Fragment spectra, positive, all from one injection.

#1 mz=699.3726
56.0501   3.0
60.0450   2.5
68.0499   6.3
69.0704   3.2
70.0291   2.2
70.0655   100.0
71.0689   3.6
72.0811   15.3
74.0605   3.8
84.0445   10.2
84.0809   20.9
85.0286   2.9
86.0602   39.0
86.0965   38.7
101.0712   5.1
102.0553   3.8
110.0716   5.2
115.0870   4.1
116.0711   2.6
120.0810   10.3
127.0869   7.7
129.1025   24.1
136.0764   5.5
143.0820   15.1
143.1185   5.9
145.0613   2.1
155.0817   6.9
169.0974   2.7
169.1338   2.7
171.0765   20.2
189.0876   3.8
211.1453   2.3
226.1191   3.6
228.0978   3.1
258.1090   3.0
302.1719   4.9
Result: Small ions: 86.0965 C5H12N+, 86.0602 C4H8NO+, 70.0655 C4H8N+. Often a marker: 86.0965 (leucine or isoleucine immonium), 70.0655 (proline immonium); isomers are possible. Candidate ion formulas, none certain: C38H50F3N4O5+ (score 0.41, explains 100%). Retention time: 148 s.

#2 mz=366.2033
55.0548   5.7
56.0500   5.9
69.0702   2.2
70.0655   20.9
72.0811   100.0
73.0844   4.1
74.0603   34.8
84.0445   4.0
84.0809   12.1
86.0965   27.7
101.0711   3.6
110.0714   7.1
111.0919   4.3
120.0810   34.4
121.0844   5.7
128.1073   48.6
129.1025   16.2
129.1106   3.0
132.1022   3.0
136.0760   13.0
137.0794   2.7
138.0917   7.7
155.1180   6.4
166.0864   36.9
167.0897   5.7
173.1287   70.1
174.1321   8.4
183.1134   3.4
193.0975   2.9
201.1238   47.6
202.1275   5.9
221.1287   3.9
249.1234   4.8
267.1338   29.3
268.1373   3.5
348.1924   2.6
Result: Assigned ions: 173.1287 C8H17N2O2+, 72.0811 C4H10N+. Tentatively Thr-Val-Phe, CC(C)C(NC(=O)C(N)C(C)O)C(=O)NC(Cc1ccccc1)C(=O)O or a related isomer (C18H27N3O5, [M+H]+). Class: Polypeptides. Confidence 0.52. Retention time: 147 s.
Possible structures for C18H27N3O5 [M+H]+ (probability): Val-Thr-Phe, CC(C)C(N)C(=O)NC(C(=O)NC(Cc1ccccc1)C(=O)O)C(C)O: 0.26; Thr-Val-Phe, CC(C)C(NC(=O)C(N)C(C)O)C(=O)NC(Cc1ccccc1)C(=O)O: 0.08; other: 0.66

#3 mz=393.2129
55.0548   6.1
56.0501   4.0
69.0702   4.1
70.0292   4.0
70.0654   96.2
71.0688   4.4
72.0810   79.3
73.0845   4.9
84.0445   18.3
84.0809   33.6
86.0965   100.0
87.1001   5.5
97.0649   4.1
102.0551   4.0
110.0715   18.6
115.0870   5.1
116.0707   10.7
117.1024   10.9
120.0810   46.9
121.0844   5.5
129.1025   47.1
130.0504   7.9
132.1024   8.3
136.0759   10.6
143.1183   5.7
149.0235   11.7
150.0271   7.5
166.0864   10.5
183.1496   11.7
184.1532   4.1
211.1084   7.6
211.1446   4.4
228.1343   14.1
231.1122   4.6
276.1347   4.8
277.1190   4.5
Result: Tentatively Val-Gln-Phe, CC(C)C(N)C(=O)NC(CCC(N)=O)C(=O)NC(Cc1ccccc1)C(=O)O or a related isomer (C19H28N4O5, [M+H]+). A better scan would help confirm this. Confidence 0.68. Retention time: 146 s.
Possible structures for C19H28N4O5 [M+H]+ (probability): Val-Gln-Phe, CC(C)C(N)C(=O)NC(CCC(N)=O)C(=O)NC(Cc1ccccc1)C(=O)O: 0.68; other: 0.32

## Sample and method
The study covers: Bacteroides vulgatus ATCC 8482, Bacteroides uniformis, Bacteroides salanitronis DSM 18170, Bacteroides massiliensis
Instrument: Q Exactive
Preparation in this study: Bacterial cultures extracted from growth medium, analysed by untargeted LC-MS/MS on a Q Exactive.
This injection: treatment: bile acids added; strain: G000219275 | Acinetobacter lwoffii AO35; time: 72 h; material: bacterial culture
Data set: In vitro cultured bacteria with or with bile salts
